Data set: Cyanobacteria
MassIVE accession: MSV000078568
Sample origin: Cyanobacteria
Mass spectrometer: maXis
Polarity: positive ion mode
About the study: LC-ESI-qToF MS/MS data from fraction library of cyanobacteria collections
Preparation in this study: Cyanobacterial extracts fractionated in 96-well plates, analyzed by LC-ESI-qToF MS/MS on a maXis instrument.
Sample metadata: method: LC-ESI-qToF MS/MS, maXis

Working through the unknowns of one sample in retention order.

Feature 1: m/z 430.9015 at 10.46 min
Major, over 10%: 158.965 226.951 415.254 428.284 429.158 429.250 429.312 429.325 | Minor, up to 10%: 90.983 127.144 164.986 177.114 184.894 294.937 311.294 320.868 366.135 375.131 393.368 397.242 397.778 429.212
Likely inorganic or metal-containing ion. A better scan would help confirm this. (p = 0.51)

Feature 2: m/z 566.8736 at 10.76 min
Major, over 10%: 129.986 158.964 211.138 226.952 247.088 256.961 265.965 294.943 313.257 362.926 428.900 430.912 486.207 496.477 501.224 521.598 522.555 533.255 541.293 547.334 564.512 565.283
Likely inorganic or metal-containing ion. A better scan would help confirm this. (p = 0.54)

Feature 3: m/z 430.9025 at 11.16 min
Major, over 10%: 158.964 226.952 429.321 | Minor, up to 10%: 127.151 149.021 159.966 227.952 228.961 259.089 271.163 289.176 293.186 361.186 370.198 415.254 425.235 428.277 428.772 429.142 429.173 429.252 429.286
Likely inorganic or metal-containing ion. (p = 0.80)

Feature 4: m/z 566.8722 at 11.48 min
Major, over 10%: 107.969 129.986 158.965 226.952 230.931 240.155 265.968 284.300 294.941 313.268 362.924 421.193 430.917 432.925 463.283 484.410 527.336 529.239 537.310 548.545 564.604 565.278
Likely inorganic or metal-containing ion. A better scan would help confirm this. (p = 0.52)

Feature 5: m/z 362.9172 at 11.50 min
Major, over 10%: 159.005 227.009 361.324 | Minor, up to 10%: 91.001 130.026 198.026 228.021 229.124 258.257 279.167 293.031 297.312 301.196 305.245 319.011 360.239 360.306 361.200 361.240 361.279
Likely inorganic or metal-containing ion. A better scan would help confirm this. (p = 0.62)

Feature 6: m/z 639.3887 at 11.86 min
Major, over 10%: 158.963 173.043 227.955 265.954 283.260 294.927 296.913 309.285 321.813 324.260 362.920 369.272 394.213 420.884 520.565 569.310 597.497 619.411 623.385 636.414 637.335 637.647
Best ion formula, uncertain: C36H56NaO8+.

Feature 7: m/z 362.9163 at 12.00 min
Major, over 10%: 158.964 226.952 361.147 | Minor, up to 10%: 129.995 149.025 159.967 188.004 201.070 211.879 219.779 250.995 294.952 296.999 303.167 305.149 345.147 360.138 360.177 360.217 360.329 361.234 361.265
Likely inorganic or metal-containing ion. (p = 0.80)

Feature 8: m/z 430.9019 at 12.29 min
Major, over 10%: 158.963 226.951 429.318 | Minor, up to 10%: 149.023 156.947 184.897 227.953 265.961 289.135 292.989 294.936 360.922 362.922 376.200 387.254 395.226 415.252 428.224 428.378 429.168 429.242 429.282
Likely inorganic or metal-containing ion. (p = 0.80)

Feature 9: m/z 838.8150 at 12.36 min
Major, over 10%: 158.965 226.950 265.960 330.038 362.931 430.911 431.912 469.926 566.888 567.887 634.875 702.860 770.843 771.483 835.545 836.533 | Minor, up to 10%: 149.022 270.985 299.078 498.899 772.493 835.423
Reads as salt cluster ion (C9H11N2O25Na11K+). A better scan would help confirm this. (p = 0.65)
